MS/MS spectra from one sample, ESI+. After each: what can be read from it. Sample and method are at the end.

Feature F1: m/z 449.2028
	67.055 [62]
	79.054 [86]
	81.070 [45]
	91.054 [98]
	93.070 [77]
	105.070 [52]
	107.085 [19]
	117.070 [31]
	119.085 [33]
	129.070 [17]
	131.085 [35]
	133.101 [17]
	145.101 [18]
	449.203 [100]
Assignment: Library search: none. Formula candidates: C20H33O11+, score 0.54; C21H29N4O7+, score 0.16. The first would be C20H32O11 as [M+H]+. Assuming C20H33O11+: assigned ions: 145.101 C11H13+, 133.101 C10H13+, 131.085 C10H11+, 129.070 C10H9+, 119.085 C9H11+, 117.070 C9H9+, 107.085 C8H11+, 105.070 C8H9+, 93.070 C7H9+, 91.054 C7H7+, 81.070 C6H9+, 79.054 C6H7+, 67.055 C5H7+. Elutes at 325 s.

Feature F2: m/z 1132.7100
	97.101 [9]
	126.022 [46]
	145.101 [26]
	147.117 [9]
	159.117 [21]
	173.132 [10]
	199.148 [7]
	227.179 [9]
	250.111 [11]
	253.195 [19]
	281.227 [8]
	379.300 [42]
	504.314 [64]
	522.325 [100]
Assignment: Best ion formula, uncertain: C58H106N3O14S2+. Another ion of the same compound would help confirm this. Confidence 0.85. Elutes at 281 s.
Assigned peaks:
m/z 281.227 C21H29+
m/z 253.195 C19H25+
m/z 250.111 C10H20NO4S+
m/z 227.179 C17H23+
m/z 199.148 C15H19+
m/z 173.132 C13H17+
m/z 159.117 C12H15+
m/z 147.117 C11H15+
m/z 145.101 C11H13+
m/z 126.022 C2H8NO3S+
m/z 97.101 C7H13+

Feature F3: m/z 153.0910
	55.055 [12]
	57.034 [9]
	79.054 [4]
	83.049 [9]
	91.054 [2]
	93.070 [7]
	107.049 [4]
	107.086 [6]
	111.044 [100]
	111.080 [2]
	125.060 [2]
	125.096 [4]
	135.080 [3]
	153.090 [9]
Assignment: Ion C9H13O2+, likely [M+H]+ of C9H12O2; structure open. Confidence 0.81. Elutes at 273 s.
Possible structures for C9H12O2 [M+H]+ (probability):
2-Isopropyl-1,4-benzenediol, CC(C)c1cc(O)ccc1O: 0.05
4-butylcyclopent-4-ene-1,3-dione, CCCCC1=CC(=O)CC1=O: 0.05
3-butylidene-5-methylfuran-2-one, CCCC=C1C=C(C)OC1=O: 0.05
not listed: 0.85
Assigned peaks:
m/z 153.090 precursor
m/z 125.096 C8H13O+ (loss of CO)
m/z 111.044 C6H7O2+ (loss of C3H6)
m/z 107.086 C8H11+ (loss of CH2O2)
m/z 93.070 C7H9+ (loss of C2H4O2)
m/z 83.049 C5H7O+ (loss of C4H6O)
m/z 79.054 C6H7+ (loss of C3H6O2)
m/z 57.034 C3H5O+ (loss of C6H8O)
m/z 55.055 C4H7+ (loss of C5H6O2)

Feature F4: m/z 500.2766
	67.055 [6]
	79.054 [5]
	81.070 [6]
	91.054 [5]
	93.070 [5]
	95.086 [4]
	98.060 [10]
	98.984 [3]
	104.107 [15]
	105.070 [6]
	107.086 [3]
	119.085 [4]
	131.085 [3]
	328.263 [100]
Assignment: [M+H]+ of C25H42NO7P; a weak lead is CCC=CCC=CCC=CCC=CCC=CCCCC(=O)NCCOP(=O)(O)OCC(O)CO or something close to it. Confidence 0.68. Elutes at 330 s.
Possible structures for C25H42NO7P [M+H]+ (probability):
CCC=CCC=CCC=CCC=CCC=CCCCC(=O)NCCOP(=O)(O)OCC(O)CO: 0.68
not listed: 0.32
Assigned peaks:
m/z 328.263 C22H34NO+
m/z 105.070 C8H9+
m/z 104.107 C5H14NO+
m/z 98.060 C5H8NO+
m/z 93.070 C7H9+
m/z 91.054 C7H7+
m/z 81.070 C6H9+
m/z 79.054 C6H7+
m/z 67.055 C5H7+

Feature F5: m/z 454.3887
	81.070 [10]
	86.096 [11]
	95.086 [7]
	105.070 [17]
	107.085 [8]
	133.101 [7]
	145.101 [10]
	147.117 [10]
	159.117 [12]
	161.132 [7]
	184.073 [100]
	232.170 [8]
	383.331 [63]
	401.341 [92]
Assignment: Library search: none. No formula scored well. Low-mass fragments fit 161.132 C12H17+, 159.117 C12H15+, 147.117 C11H15+, 145.101 C11H13+, 133.101 C10H13+, 107.085 C8H11+, 105.070 C8H9+, 95.086 C7H11+, 86.096 C5H12N+, 81.070 C6H9+. Elutes at 307 s.

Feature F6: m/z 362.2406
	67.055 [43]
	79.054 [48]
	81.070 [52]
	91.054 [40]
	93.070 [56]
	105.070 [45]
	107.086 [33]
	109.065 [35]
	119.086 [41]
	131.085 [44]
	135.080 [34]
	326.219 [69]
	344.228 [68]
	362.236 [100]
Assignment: The ion is C22H33O4+. What was isolated is the M+1 isotope of that ion. Confidence 0.98. Elutes at 277 s.

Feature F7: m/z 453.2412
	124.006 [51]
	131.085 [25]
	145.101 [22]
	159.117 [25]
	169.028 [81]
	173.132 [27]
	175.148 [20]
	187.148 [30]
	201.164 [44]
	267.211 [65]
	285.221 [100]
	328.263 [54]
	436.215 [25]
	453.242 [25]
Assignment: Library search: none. Formula candidates: C23H37N2O5S+, score 0.65; C26H34ClN4O+, score 0.34. Assuming C23H37N2O5S+: main product ions: 436.215 C23H34NO5S+, 328.263 C22H34NO+, 285.221 C20H29O+, 267.211 C20H27+, 201.164 C15H21+, 187.148 C14H19+, 175.148 C13H19+, 173.132 C13H17+, 159.117 C12H15+, 145.101 C11H13+, 131.085 C10H11+, 124.006 C2H6NO3S+. Losses from the precursor: NH3 to 436.215. Elutes at 335 s.

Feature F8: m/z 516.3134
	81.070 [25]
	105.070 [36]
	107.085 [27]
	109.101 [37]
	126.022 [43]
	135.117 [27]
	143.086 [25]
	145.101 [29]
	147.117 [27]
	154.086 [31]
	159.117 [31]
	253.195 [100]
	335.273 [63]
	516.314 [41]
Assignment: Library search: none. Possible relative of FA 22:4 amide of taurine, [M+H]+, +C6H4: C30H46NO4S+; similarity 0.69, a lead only. Formula candidates: C30H46NO4S+, score 0.65. Assuming C30H46NO4S+: peaks explained: 335.273 C25H35+, 253.195 C19H25+, 159.117 C12H15+, 154.086 C8H12NO2+, 147.117 C11H15+, 145.101 C11H13+, 143.086 C11H11+, 135.117 C10H15+, 126.022 C2H8NO3S+, 109.101 C8H13+, 107.085 C8H11+, 105.070 C8H9+, 81.070 C6H9+. Elutes at 283 s.

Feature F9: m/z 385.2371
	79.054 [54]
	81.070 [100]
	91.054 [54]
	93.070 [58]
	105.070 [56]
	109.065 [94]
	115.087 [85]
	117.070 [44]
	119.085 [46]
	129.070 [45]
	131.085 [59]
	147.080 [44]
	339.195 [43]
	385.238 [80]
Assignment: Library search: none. No formula scored well. Losses from the precursor: C2H6O to 339.195. Low-mass fragments fit 131.085 C10H11+, 129.070 C10H9+, 119.085 C9H11+, 117.070 C9H9+, 115.087 C5H11N2O+, 109.065 C7H9O+, 105.070 C8H9+, 93.070 C7H9+, 91.054 C7H7+, 81.070 C6H9+, 79.054 C6H7+. Possible markers: 91.054 (benzyl or tropylium). Elutes at 311 s.

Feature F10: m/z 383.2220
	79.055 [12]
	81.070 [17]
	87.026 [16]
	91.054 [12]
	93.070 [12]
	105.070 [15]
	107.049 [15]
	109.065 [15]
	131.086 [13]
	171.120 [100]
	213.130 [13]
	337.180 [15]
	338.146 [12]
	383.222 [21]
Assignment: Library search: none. No formula scored well. Losses from the precursor: C2H6O to 337.180. Low-mass fragments fit 131.086 C10H11+, 109.065 C7H9O+, 107.049 C7H7O+, 105.070 C8H9+, 93.070 C7H9+, 91.054 C7H7+, 81.070 C6H9+, 79.055 C6H7+. Elutes at 270 s.

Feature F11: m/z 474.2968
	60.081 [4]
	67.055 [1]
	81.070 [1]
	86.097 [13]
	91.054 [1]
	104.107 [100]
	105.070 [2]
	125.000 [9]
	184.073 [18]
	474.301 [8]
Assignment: Best ion formula, uncertain: C24H45NO6P+. Confidence 0.74. Elutes at 315 s.
Assigned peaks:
m/z 474.301 precursor
m/z 184.073 C5H15NO4P+
m/z 125.000 C2H6O4P+
m/z 104.107 C5H14NO+
m/z 86.097 C5H12N+
m/z 60.081 C3H10N+

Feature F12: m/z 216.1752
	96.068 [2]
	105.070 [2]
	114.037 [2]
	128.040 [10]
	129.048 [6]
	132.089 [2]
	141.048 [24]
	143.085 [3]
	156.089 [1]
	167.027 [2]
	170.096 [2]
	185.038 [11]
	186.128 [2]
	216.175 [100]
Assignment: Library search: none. No formula scored well. Low-mass fragments fit 105.070 C8H9+. Elutes at 266 s.

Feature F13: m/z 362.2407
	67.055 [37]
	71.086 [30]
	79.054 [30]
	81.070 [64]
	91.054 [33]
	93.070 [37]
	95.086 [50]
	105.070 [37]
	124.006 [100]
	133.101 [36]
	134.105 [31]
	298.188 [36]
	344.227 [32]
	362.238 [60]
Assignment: The ion is C22H33O4+. What was isolated is the M+1 isotope of that ion. Confidence 0.95. Elutes at 325 s.

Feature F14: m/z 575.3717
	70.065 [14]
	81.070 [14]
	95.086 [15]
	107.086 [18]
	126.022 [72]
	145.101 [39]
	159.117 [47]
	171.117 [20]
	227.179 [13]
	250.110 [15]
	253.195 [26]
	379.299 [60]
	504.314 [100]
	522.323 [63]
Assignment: [M+NH4]+ of C29H51NO7S; a weak lead is CC(CCCC(C)C1CCC2C3C(O)CC4CC(O)CCC4(C)C3CC(O)C12C)C(=O)NCCS(=O)(=O)O or something close to it. Confidence 0.52. Elutes at 321 s.
Possible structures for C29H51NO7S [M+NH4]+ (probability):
CC(CCCC(C)C1CCC2C3C(O)CC4CC(O)CCC4(C)C3CC(O)C12C)C(=O)NCCS(=O)(=O)O: 0.27
CC(CCCC(C)C1CCC2C3C(O)CC4CC(O)CC(O)C4(C)C3CCC12C)C(=O)NCCS(=O)(=O)O: 0.03
not listed: 0.70
Assigned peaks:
m/z 522.323 C29H48NO5S+ (loss of 2 H2O + NH3)
m/z 504.314 C29H46NO4S+ (loss of H9NO3)
m/z 253.195 C19H25+
m/z 250.110 C10H20NO4S+
m/z 227.179 C17H23+
m/z 171.117 C13H15+
m/z 159.117 C12H15+
m/z 145.101 C11H13+
m/z 126.022 C2H8NO3S+
m/z 107.086 C8H11+
m/z 95.086 C7H11+
m/z 81.070 C6H9+
m/z 70.065 C4H8N+

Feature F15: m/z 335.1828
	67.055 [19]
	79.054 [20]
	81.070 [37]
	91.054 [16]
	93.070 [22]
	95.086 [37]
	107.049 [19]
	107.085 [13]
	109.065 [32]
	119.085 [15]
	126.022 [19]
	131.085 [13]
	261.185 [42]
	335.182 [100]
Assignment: Best ion formula, uncertain: C17H28NaO5+. Another ion of the same compound would help confirm this. Confidence 0.83. Elutes at 336 s.
Assigned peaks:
m/z 335.182 precursor
m/z 261.185 C17H25O2+ (loss of H3NaO3)
m/z 131.085 C10H11+
m/z 119.085 C9H11+
m/z 109.065 C7H9O+
m/z 107.085 C8H11+
m/z 107.049 C7H7O+
m/z 95.086 C7H11+
m/z 93.070 C7H9+
m/z 91.054 C7H7+
m/z 81.070 C6H9+
m/z 79.054 C6H7+
m/z 67.055 C5H7+

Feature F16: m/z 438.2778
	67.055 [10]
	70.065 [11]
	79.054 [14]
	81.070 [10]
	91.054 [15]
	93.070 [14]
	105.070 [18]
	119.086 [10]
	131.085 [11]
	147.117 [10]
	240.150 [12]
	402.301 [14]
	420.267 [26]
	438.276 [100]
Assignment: [M+H]+ of C25H40ClNO3, probably CC12CC(N3CCOCC3)C(O)CC1CCC1C2CCC2(C)C(C(=O)CCl)CCC12. Confidence 0.73. Elutes at 276 s.
Possible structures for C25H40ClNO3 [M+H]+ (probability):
CC12CC(N3CCOCC3)C(O)CC1CCC1C2CCC2(C)C(C(=O)CCl)CCC12: 0.73
not listed: 0.27
Assigned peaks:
m/z 438.276 precursor
m/z 420.267 C25H39ClNO2+ (loss of H2O)
m/z 402.301 C25H40NO3+ (loss of HCl)
m/z 240.150 C17H20O+•
m/z 147.117 C11H15+
m/z 131.085 C10H11+
m/z 119.086 C9H11+
m/z 105.070 C8H9+
m/z 93.070 C7H9+
m/z 91.054 C7H7+
m/z 81.070 C6H9+
m/z 79.054 C6H7+
m/z 70.065 C4H8N+
m/z 67.055 C5H7+

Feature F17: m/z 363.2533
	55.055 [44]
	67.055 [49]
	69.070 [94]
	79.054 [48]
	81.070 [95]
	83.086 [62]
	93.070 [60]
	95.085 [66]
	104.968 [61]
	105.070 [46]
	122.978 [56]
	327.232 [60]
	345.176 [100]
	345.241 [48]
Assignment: The ion is C22H35O4+. Confidence 1.00. Elutes at 300 s.
Assigned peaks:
m/z 327.232 C22H31O2+ (loss of 2 H2O)
m/z 105.070 C8H9+
m/z 95.085 C7H11+
m/z 93.070 C7H9+
m/z 83.086 C6H11+
m/z 81.070 C6H9+
m/z 79.054 C6H7+
m/z 69.070 C5H9+
m/z 67.055 C5H7+
m/z 55.055 C4H7+

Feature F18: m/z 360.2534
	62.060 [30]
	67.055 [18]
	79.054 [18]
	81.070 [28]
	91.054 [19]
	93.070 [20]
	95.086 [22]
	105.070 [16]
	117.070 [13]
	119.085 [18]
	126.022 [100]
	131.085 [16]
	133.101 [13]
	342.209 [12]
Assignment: The ion is C22H34NO3+. Confidence 0.99. Elutes at 328 s.
Assigned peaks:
m/z 133.101 C10H13+
m/z 131.085 C10H11+
m/z 119.085 C9H11+
m/z 117.070 C9H9+
m/z 105.070 C8H9+
m/z 95.086 C7H11+
m/z 93.070 C7H9+
m/z 91.054 C7H7+
m/z 81.070 C6H9+
m/z 79.054 C6H7+
m/z 67.055 C5H7+
m/z 62.060 C2H8NO+

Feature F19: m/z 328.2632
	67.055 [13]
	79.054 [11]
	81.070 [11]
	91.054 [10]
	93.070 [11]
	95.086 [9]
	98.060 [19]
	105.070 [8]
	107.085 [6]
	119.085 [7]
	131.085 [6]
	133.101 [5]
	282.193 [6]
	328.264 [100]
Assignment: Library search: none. Formula candidates: C22H34NO+, score 0.88. Assuming C22H34NO+: fragments: 133.101 C10H13+, 131.085 C10H11+, 119.085 C9H11+, 107.085 C8H11+, 105.070 C8H9+, 98.060 C5H8NO+, 95.086 C7H11+, 93.070 C7H9+, 91.054 C7H7+, 81.070 C6H9+, 79.054 C6H7+, 67.055 C5H7+. Elutes at 331 s.

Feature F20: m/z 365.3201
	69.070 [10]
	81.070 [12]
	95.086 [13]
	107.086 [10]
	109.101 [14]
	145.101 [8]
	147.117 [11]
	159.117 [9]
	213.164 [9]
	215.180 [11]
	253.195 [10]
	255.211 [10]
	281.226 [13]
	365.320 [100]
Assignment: Best ion formula, uncertain: C27H41+. Confidence 0.90. Elutes at 305 s.
Assigned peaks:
m/z 365.320 precursor
m/z 281.226 C21H29+ (loss of C6H12)
m/z 255.211 C19H27+
m/z 253.195 C19H25+
m/z 215.180 C16H23+
m/z 213.164 C16H21+
m/z 159.117 C12H15+
m/z 147.117 C11H15+
m/z 145.101 C11H13+
m/z 109.101 C8H13+
m/z 107.086 C8H11+
m/z 95.086 C7H11+
m/z 81.070 C6H9+
m/z 69.070 C5H9+

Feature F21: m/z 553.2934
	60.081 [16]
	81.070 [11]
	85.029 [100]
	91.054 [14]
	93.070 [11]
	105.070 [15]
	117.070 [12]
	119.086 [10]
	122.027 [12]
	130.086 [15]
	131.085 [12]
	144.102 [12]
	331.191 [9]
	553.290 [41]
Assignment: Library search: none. Formula candidates: C28H45N2O7S+, score 0.33. Low-mass fragments fit 144.102 C7H14NO2+, 131.085 C10H11+, 130.086 C6H12NO2+, 119.086 C9H11+, 117.070 C9H9+, 105.070 C8H9+, 93.070 C7H9+, 91.054 C7H7+, 85.029 C4H5O2+, 81.070 C6H9+, 60.081 C3H10N+. Possible markers: 85.029 (the acylcarnitine marker). Elutes at 291 s.

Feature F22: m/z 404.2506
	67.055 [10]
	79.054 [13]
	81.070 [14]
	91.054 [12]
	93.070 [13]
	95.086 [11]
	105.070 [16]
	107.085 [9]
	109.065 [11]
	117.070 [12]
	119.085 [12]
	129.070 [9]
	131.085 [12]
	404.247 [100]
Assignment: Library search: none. No formula scored well. Low-mass fragments fit 131.085 C10H11+, 129.070 C10H9+, 119.085 C9H11+, 117.070 C9H9+, 109.065 C7H9O+, 107.085 C8H11+, 105.070 C8H9+, 95.086 C7H11+, 93.070 C7H9+, 91.054 C7H7+, 81.070 C6H9+, 79.054 C6H7+, 67.055 C5H7+. Possible markers: 91.054 (benzyl or tropylium). Elutes at 306 s.

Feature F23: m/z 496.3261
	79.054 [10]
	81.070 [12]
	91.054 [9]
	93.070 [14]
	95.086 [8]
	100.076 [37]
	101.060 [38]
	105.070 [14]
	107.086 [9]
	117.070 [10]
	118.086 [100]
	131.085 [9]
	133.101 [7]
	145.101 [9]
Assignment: Best ion formula, uncertain: C27H46NO7+. A better scan would help confirm this. Confidence 0.73. Elutes at 270 s.
Assigned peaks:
m/z 145.101 C11H13+
m/z 133.101 C10H13+
m/z 131.085 C10H11+
m/z 118.086 C5H12NO2+
m/z 117.070 C9H9+
m/z 107.086 C8H11+
m/z 105.070 C8H9+
m/z 101.060 C5H9O2+
m/z 100.076 C5H10NO+
m/z 95.086 C7H11+
m/z 93.070 C7H9+
m/z 91.054 C7H7+
m/z 81.070 C6H9+
m/z 79.054 C6H7+

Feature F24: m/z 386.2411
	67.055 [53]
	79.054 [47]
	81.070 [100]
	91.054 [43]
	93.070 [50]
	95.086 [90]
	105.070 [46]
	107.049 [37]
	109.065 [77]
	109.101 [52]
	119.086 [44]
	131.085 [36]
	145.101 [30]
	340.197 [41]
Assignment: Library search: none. No formula scored well. Low-mass fragments fit 145.101 C11H13+, 131.085 C10H11+, 119.086 C9H11+, 109.101 C8H13+, 109.065 C7H9O+, 107.049 C7H7O+, 105.070 C8H9+, 95.086 C7H11+, 93.070 C7H9+, 91.054 C7H7+, 81.070 C6H9+, 79.054 C6H7+, 67.055 C5H7+. Possible markers: 91.054 (benzyl or tropylium). Elutes at 315 s.

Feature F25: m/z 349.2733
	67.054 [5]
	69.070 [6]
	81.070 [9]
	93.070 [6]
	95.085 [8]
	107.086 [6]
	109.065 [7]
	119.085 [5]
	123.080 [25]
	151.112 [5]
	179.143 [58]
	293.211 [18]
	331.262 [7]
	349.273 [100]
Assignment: [M+H]+ of C22H36O3; a weak lead is 12,15-Epoxy-13,14-dimethyleicosa-10,12,14-trienoic acid, CCCCCc1oc(C=CCCCCCCCCC(=O)O)c(C)c1C or something close to it. Confidence 0.52. Elutes at 331 s.
Possible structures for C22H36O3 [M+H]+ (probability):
12,15-Epoxy-13,14-dimethyleicosa-10,12,14-trienoic acid, CCCCCc1oc(C=CCCCCCCCCC(=O)O)c(C)c1C: 0.52
not listed: 0.48
Assigned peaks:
m/z 349.273 precursor
m/z 331.262 C22H35O2+ (loss of H2O)
m/z 293.211 C18H29O3+ (loss of C4H8)
m/z 179.143 C12H19O+
m/z 151.112 C10H15O+
m/z 123.080 C8H11O+
m/z 119.085 C9H11+
m/z 109.065 C7H9O+
m/z 107.086 C8H11+
m/z 95.085 C7H11+
m/z 93.070 C7H9+
m/z 81.070 C6H9+
m/z 69.070 C5H9+
m/z 67.054 C5H7+

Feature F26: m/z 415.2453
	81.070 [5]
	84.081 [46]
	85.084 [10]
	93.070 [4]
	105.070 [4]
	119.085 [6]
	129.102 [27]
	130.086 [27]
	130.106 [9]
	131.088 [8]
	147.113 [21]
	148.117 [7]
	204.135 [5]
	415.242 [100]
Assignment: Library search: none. Formula candidates: C21H31N6O3+, score 0.36. Low-mass fragments fit 147.113 C6H15N2O2+, 130.086 C6H12NO2+, 129.102 C6H13N2O+, 119.085 C9H11+, 105.070 C8H9+, 93.070 C7H9+, 84.081 C5H10N+, 81.070 C6H9+. Possible markers: 84.081 (lysine or pipecolate immonium). Elutes at 326 s.

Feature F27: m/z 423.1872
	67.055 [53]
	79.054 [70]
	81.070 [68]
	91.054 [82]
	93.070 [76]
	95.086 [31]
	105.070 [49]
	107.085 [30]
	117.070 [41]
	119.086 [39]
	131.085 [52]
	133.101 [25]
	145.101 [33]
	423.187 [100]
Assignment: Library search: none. No formula scored well. Low-mass fragments fit 145.101 C11H13+, 133.101 C10H13+, 131.085 C10H11+, 119.086 C9H11+, 117.070 C9H9+, 107.085 C8H11+, 105.070 C8H9+, 95.086 C7H11+, 93.070 C7H9+, 91.054 C7H7+, 81.070 C6H9+, 79.054 C6H7+, 67.055 C5H7+. Possible markers: 91.054 (benzyl or tropylium). Elutes at 308 s.

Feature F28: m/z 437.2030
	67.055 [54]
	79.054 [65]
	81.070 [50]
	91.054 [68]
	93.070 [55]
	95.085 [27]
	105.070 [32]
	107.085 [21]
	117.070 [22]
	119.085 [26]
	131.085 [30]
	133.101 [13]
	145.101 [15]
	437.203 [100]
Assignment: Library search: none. Formula candidates: C19H33O11+, score 0.36. Low-mass fragments fit 145.101 C11H13+, 133.101 C10H13+, 131.085 C10H11+, 119.085 C9H11+, 117.070 C9H9+, 107.085 C8H11+, 105.070 C8H9+, 95.085 C7H11+, 93.070 C7H9+, 91.054 C7H7+, 81.070 C6H9+, 79.054 C6H7+, 67.055 C5H7+. Possible markers: 91.054 (benzyl or tropylium). Elutes at 317 s.

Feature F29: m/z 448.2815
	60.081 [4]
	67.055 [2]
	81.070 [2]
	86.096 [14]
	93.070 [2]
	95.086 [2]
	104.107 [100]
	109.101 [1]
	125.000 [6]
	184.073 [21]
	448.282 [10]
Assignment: Best ion formula, uncertain: C22H43NO6P+. Confidence 0.64. Elutes at 290 s.
Assigned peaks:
m/z 448.282 precursor
m/z 184.073 C5H15NO4P+
m/z 125.000 C2H6O4P+
m/z 104.107 C5H14NO+
m/z 86.096 C5H12N+
m/z 60.081 C3H10N+

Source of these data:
Source given for the study: environmental samples
Instrument: Q Exactive
Preparation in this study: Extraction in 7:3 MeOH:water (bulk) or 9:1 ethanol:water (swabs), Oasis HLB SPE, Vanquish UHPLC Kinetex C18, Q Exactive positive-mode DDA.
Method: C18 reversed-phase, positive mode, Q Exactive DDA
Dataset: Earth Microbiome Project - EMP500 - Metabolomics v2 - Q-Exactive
